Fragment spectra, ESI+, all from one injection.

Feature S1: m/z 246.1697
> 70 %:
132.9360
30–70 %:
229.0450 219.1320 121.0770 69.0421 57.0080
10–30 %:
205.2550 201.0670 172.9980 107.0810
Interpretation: Ion formula probably C12H24NO4+. Some main peaks are unassigned, so the spectrum may be mixed. tR 12.4 min.

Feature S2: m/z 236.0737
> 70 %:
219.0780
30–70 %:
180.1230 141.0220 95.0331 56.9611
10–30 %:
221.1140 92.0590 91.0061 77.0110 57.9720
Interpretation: The ion is C12H14NO2S+. This scan alone may not settle the call. Some main peaks are unassigned, so the spectrum may be mixed. tR 12.4 min.

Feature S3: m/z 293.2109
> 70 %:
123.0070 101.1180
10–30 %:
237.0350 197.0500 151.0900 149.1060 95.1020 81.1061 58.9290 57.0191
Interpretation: Ion formula probably C18H29O3+. tR 12.4 min.

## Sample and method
Organism: Homo sapiens
MS platform: Orbitrap Eclipse
This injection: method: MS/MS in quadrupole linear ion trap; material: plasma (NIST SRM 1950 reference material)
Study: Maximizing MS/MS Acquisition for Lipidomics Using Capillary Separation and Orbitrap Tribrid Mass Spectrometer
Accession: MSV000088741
